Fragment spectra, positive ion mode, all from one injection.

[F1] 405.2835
81.0696 / 14.7 [C6H9+]
85.1010 / 8.3 [C6H13+]
95.0851 / 17.8 [C7H11+]
99.0809 / 9.6 [C6H11O+]
113.0956 / 14.4 [C7H13O+]
121.1011 / 17.1 [C9H13+]
137.0954 / 17.9 [C9H13O+]
139.1122 / 11.8 [C9H15O+]
165.1271 / 20.0 [C11H17O+]
195.1009 / 46.8 [C11H15O3+]
203.1269 / 7.9 [C10H19O4+]
277.2162 / 100.0 [C18H29O2+ loss of C3H12O5]
295.2267 / 16.2 [C18H31O3+ loss of C3H10O4]
330.9894 / 9.4
351.2500 / 12.8
361.0406 / 10.1
369.2625 / 27.0 [C21H37O5+ loss of 2 H2O]
387.2727 / 19.6 [C21H39O6+ loss of H2O]
Annotation: A weak lead: MG 18:1;O3, C21H40O7, [M+H]+. (p = 0.55).

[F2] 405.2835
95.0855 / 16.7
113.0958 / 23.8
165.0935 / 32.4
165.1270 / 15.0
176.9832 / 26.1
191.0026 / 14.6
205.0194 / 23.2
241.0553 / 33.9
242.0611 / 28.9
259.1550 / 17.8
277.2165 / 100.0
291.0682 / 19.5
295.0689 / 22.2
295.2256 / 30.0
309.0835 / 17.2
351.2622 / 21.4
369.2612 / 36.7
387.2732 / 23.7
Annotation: Ion formula probably C21H41O7+.

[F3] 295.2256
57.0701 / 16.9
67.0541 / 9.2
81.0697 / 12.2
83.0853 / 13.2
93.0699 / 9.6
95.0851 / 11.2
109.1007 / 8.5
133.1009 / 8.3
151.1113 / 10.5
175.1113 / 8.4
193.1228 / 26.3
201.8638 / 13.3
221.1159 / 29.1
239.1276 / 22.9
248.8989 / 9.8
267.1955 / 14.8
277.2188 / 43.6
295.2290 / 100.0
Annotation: Mass differences fit C2H4 to 267.1955. By mass alone: 133.1009 C10H13+, 109.1007 C8H13+, 95.0851 C7H11+, 93.0699 C7H9+, 83.0853 C6H11+, 81.0697 C6H9+, 67.0541 C5H7+, 57.0701 C4H9+. No confident formula. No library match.

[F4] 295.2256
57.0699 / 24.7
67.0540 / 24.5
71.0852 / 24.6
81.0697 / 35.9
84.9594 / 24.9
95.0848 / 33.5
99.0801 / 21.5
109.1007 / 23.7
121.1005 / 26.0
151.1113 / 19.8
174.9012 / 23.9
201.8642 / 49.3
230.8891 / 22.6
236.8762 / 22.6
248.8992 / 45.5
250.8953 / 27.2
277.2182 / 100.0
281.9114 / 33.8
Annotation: By mass alone: 121.1005 C9H13+, 109.1007 C8H13+, 95.0848 C7H11+, 81.0697 C6H9+, 71.0852 C5H11+, 67.0540 C5H7+, 57.0699 C4H9+. No confident formula. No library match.

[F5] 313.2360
57.0700 / 16.4 [C4H9+]
69.0694 / 9.0 [C5H9+]
81.0697 / 12.8 [C6H9+]
85.1011 / 47.2 [C6H13+]
91.0542 / 59.8 [C7H7+]
95.0852 / 21.6 [C7H11+]
113.0960 / 56.8 [C7H13O+]
121.1010 / 18.5 [C9H13+ loss of C9H20O4]
139.1108 / 9.9 [C9H15O+ loss of C9H18O3]
147.1168 / 9.8 [C11H15+ loss of C7H18O4]
149.0238 / 19.8
165.1273 / 16.4 [C11H17O+ loss of C7H16O3]
182.9951 / 21.4
183.1382 / 9.3 [C11H19O2+ loss of C7H14O2]
269.1118 / 100.0
277.2148 / 28.3
281.0586 / 12.3
295.2265 / 48.3 [C18H31O3+ loss of H2O]
Annotation: Ion formula probably C18H33O4+. (p = 0.54).
Candidates for C18H32O4 [M+H]+, with the chance of each: 10% 10,12-dioxooctadecanoic acid, CCCCCCC(=O)CC(=O)CCCCCCCCC(=O)O; 90% something else

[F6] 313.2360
57.0700 / 12.8 [C4H9+]
67.0541 / 12.2 [C5H7+]
69.0698 / 11.6 [C5H9+]
81.0698 / 22.6 [C6H9+]
83.0851 / 7.4 [C6H11+]
91.0541 / 100.0 [C7H7+]
95.0856 / 22.2 [C7H11+]
97.1017 / 7.5 [C7H13+]
109.1013 / 10.3 [C8H13+]
113.0961 / 7.7 [C7H13O+]
123.1171 / 6.9 [C9H15+ loss of C9H18O4]
135.1160 / 9.2 [C10H15+ loss of C8H18O4]
149.0231 / 41.1
193.1946 / 16.3 [C14H25+ loss of C4H8O4]
217.1961 / 7.0
255.2311 / 83.1 [C16H31O2+ loss of C2H2O2]
295.2277 / 8.6 [C18H31O3+ loss of H2O]
299.0609 / 12.1
Annotation: Ion formula probably C18H33O4+. Class: Fatty Acyls. (p = 0.84).

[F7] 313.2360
57.0703 / 8.1 [C4H9+]
67.0545 / 6.5 [C5H7+]
69.0699 / 6.3 [C5H9+]
81.0702 / 9.7 [C6H9+]
85.1012 / 18.8 [C6H13+]
91.0542 / 100.0 [C7H7+]
93.0704 / 5.8 [C7H9+]
95.0853 / 11.0 [C7H11+]
113.0956 / 17.7 [C7H13O+]
121.1016 / 6.9 [C9H13+ loss of C9H20O4]
149.0232 / 40.5
277.2162 / 14.9 [C18H29O2+ loss of 2 H2O]
281.1593 / 9.8
295.1025 / 9.9
295.2266 / 22.9 [C18H31O3+ loss of H2O]
299.0629 / 7.2
299.1696 / 7.8
313.2356 / 10.4 [C18H33O4+ (precursor)]
Annotation: Ion formula probably C18H33O4+. (p = 0.84).

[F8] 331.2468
69.0700 / 14.4 [C5H9+]
81.0699 / 17.9 [C6H9+]
85.1012 / 18.6 [C6H13+]
95.0854 / 23.2 [C7H11+]
113.0961 / 24.9 [C7H13O+]
121.1011 / 23.1 [C9H13+]
139.1120 / 21.1 [C9H15O+ loss of C9H20O4]
147.1169 / 11.7 [C11H15+ loss of C7H20O5]
165.1264 / 12.4 [C11H17O+ loss of C7H18O4]
185.1175 / 14.8 [C10H17O3+ loss of C8H18O2]
191.1066 / 13.3
215.1069 / 15.6
243.1392 / 12.5
267.1743 / 27.1
277.2159 / 44.5 [C18H29O2+ loss of 3 H2O]
285.1851 / 85.9
295.2264 / 100.0 [C18H31O3+ loss of 2 H2O]
303.1936 / 12.6
Annotation: Ion formula probably C18H35O5+. (p = 0.70).

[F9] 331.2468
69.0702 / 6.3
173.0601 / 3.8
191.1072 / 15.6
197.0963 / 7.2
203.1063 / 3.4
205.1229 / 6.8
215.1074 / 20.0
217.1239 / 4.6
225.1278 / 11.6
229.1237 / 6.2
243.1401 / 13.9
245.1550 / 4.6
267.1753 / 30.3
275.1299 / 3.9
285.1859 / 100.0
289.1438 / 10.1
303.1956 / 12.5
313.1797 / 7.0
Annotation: Ion formula probably C18H35O5+. This scan alone may not settle the call. Some main peaks are unassigned, so the spectrum may be mixed.

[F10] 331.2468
55.0544 / 12.1 [C4H7+]
57.0701 / 26.1 [C4H9+]
59.0494 / 15.7 [C3H7O+]
69.0700 / 24.9 [C5H9+]
83.0854 / 24.5 [C6H11+]
93.0700 / 23.3 [C7H9+]
95.0855 / 71.3 [C7H11+]
97.0646 / 17.2 [C6H9O+]
98.9844 / 13.0
107.0853 / 36.4 [C8H11+]
109.1012 / 42.4 [C8H13+]
121.1010 / 29.9 [C9H13+]
125.0957 / 14.1 [C8H13O+]
135.1167 / 100.0 [C10H15+ loss of C8H20O5]
153.1271 / 39.6 [C10H17O+ loss of C8H18O4]
175.0154 / 20.7
191.1786 / 20.5
275.1271 / 28.8
Annotation: C18H35O5+; most likely C18H34O5 as [M+H]+. No structure assigned. (p = 0.70).

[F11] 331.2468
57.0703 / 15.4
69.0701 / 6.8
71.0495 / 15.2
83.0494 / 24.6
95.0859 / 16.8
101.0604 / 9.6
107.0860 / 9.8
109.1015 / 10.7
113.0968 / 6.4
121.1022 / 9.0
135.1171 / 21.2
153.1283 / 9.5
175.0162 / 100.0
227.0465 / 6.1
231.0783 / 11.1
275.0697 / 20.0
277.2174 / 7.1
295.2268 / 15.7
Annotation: Ion formula probably C18H35O5+. This scan alone may not settle the call.

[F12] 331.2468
57.0701 / 19.9 [C4H9+]
67.0549 / 11.4 [C5H7+]
69.0702 / 12.9 [C5H9+]
71.0493 / 19.1 [C4H7O+]
81.0706 / 19.9 [C6H9+]
83.0496 / 27.8 [C5H7O+]
85.1016 / 17.6 [C6H13+]
95.0860 / 26.2 [C7H11+]
98.9848 / 17.2
113.0963 / 26.0 [C7H13O+]
121.1017 / 14.8 [C9H13+]
139.1118 / 13.1 [C9H15O+ loss of C9H20O4]
175.0164 / 100.0
194.1988 / 24.0
275.0683 / 20.6
277.2172 / 30.6 [C18H29O2+ loss of 3 H2O]
295.2267 / 55.9 [C18H31O3+ loss of 2 H2O]
314.2228 / 31.6
Annotation: Ion formula probably C18H35O5+. This scan alone may not settle the call. (p = 0.72).

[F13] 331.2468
69.0695 / 13.1 [C5H9+]
81.0696 / 10.6 [C6H9+]
85.1007 / 27.0 [C6H13+]
93.0696 / 12.7 [C7H9+]
95.0852 / 20.0 [C7H11+]
97.1019 / 9.4 [C7H13+]
98.9838 / 26.1
113.0961 / 53.6 [C7H13O+]
121.1005 / 20.6 [C9H13+]
139.1106 / 16.8
147.1175 / 16.1 [C11H15+ loss of C7H20O5]
149.0930 / 9.8
157.1245 / 11.8
165.1268 / 21.2 [C11H17O+ loss of C7H18O4]
185.1174 / 20.4 [C10H17O3+ loss of C8H18O2]
203.1262 / 9.8
277.2175 / 48.5 [C18H29O2+ loss of 3 H2O]
295.2246 / 100.0
Annotation: C18H35O5+; most likely C18H34O5 as [M+H]+. No structure assigned. (p = 0.86).

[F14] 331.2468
57.0702 / 27.1 [C4H9+]
69.0698 / 26.5 [C5H9+]
71.0494 / 25.5 [C4H7O+]
83.0493 / 33.4 [C5H7O+]
93.0703 / 22.5 [C7H9+]
95.0859 / 62.0 [C7H11+]
98.9842 / 34.7
107.0857 / 28.6 [C8H11+]
109.1015 / 32.7 [C8H13+]
113.0968 / 19.8 [C7H13O+]
121.1016 / 24.6 [C9H13+]
135.1167 / 78.6 [C10H15+ loss of C8H20O5]
153.1268 / 30.7 [C10H17O+ loss of C8H18O4]
175.0161 / 100.0
247.1316 / 37.4
275.1291 / 75.9
277.2173 / 21.9 [C18H29O2+ loss of 3 H2O]
295.2258 / 42.8 [C18H31O3+ loss of 2 H2O]
Annotation: Ion formula probably C18H35O5+. (p = 0.73).

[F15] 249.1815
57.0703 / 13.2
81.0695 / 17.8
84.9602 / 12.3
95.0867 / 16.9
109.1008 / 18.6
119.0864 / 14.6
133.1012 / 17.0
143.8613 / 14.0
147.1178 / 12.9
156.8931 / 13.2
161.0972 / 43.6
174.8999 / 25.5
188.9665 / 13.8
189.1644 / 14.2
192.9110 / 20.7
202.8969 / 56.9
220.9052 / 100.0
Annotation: Ion formula probably C16H25O2+.

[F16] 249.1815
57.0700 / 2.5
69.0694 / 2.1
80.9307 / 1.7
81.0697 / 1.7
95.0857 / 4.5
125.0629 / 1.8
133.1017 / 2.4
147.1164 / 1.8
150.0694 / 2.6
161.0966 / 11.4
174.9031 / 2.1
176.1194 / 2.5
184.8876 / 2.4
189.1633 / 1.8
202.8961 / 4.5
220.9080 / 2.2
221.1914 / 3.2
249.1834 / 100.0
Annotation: By mass alone: 95.0857 C7H11+, 81.0697 C6H9+, 69.0694 C5H9+, 57.0700 C4H9+. No confident formula. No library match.

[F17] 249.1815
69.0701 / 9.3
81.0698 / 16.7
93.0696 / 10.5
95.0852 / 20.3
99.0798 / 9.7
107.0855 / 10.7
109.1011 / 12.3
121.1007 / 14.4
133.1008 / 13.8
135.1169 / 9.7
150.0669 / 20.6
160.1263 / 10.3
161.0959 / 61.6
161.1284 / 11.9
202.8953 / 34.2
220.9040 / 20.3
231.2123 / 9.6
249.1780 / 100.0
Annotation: By mass alone: 161.1284 C7H17N2O2+, 109.1011 C8H13+, 95.0852 C7H11+, 81.0698 C6H9+, 69.0701 C5H9+. No confident formula. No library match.

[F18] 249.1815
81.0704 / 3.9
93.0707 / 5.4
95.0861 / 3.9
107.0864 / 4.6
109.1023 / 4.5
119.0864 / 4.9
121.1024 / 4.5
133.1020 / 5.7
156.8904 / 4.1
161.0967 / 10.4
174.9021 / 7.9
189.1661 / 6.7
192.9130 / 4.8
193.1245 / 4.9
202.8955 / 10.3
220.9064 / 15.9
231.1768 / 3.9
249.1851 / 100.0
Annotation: By mass alone: 95.0861 C7H11+, 81.0704 C6H9+. No confident formula. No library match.

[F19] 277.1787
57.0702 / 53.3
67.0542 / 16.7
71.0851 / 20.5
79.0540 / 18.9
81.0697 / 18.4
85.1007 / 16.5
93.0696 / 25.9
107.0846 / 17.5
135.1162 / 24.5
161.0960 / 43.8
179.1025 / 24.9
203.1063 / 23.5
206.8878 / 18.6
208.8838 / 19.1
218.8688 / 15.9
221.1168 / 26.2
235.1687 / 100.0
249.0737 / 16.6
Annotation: Mass differences fit C2H2O to 235.1687, C4H8 to 221.1168. Ranked ion formulas (unconfirmed): C17H25O3+, score 0.87. Under C17H25O3+: peaks explained: 235.1687 C15H23O2+, 221.1168 C13H17O3+, 203.1063 C13H15O2+, 161.0960 C11H13O+, 135.1162 C10H15+, 107.0846 C8H11+, 93.0696 C7H9+, 85.1007 C6H13+, 81.0697 C6H9+, 79.0540 C6H7+, 71.0851 C5H11+, 67.0542 C5H7+, 57.0702 C4H9+. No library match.

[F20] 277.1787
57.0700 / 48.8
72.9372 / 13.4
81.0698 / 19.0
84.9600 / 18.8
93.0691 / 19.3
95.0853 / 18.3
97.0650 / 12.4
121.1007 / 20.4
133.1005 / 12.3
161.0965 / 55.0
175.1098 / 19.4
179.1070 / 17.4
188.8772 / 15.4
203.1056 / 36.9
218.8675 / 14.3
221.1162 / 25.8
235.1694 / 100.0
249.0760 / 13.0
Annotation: Mass differences fit C2H2O to 235.1694, C4H8 to 221.1162. Ranked ion formulas (unconfirmed): C17H25O3+, score 0.53. Under C17H25O3+: fragments: 235.1694 C15H23O2+, 179.1070 C11H15O2+, 161.0965 C11H13O+, 133.1005 C10H13+, 121.1007 C9H13+, 97.0650 C6H9O+, 95.0853 C7H11+, 93.0691 C7H9+, 81.0698 C6H9+, 57.0700 C4H9+. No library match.

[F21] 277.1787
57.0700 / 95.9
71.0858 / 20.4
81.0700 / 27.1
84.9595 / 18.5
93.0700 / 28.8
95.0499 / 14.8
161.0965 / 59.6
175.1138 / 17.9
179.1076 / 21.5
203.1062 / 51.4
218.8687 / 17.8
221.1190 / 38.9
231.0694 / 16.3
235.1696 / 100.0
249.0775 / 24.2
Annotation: Mass differences fit C2H2O to 235.1696. Ranked ion formulas (unconfirmed): C17H25O3+, score 0.66. Under C17H25O3+: main product ions: 235.1696 C15H23O2+, 203.1062 C13H15O2+, 179.1076 C11H15O2+, 161.0965 C11H13O+, 95.0499 C6H7O+, 93.0700 C7H9+, 81.0700 C6H9+, 71.0858 C5H11+, 57.0700 C4H9+. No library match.

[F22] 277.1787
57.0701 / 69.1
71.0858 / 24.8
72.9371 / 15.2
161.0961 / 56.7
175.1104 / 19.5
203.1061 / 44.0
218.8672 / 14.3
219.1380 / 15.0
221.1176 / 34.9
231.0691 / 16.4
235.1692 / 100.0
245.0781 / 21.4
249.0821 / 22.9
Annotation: Mass differences fit C2H2O to 235.1692, C4H8 to 221.1176. Ranked ion formulas (unconfirmed): C17H25O3+, score 0.63. Under C17H25O3+: peaks explained: 235.1692 C15H23O2+, 221.1176 C13H17O3+, 219.1380 C14H19O2+, 203.1061 C13H15O2+, 161.0961 C11H13O+, 71.0858 C5H11+, 57.0701 C4H9+. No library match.

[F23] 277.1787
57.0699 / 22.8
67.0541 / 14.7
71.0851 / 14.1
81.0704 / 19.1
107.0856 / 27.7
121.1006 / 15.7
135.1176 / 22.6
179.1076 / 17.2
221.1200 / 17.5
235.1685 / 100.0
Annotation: Mass differences fit C2H2O to 235.1685. Ranked ion formulas (unconfirmed): C17H25O3+, score 0.72. Under C17H25O3+: main product ions: 235.1685 C15H23O2+, 179.1076 C11H15O2+, 135.1176 C10H15+, 121.1006 C9H13+, 107.0856 C8H11+, 81.0704 C6H9+, 71.0851 C5H11+, 67.0541 C5H7+, 57.0699 C4H9+. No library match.

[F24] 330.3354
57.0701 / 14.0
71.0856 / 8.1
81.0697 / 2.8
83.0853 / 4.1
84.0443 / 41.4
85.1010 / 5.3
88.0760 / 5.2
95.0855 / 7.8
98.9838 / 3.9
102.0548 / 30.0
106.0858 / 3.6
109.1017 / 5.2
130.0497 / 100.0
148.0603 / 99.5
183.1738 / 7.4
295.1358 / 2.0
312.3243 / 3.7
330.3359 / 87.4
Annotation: C20H44NO2+; most likely C20H40O2 as [M+NH4]+. No structure assigned. Some main peaks are unassigned, so the spectrum may be mixed.

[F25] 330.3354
67.0542 / 16.4 [C5H7+]
69.0701 / 13.5 [C5H9+]
71.0856 / 8.7 [C5H11+]
79.0543 / 10.4 [C6H7+]
81.0698 / 16.8 [C6H9+]
85.1011 / 12.4 [C6H13+]
93.0699 / 16.7 [C7H9+]
95.0854 / 29.0 [C7H11+]
107.0856 / 11.9 [C8H11+]
109.1013 / 10.3 [C8H13+]
113.0959 / 18.5 [C7H13O+]
121.1008 / 21.1 [C9H13+]
139.1116 / 12.1 [C9H15O+ loss of C11H29NO]
147.1164 / 11.1
165.1270 / 8.7
277.2158 / 27.7
295.2261 / 30.3
330.3362 / 100.0 [C20H44NO2+ (precursor)]
Annotation: The ion is C20H44NO2+. This scan alone may not settle the call. (p = 0.97).
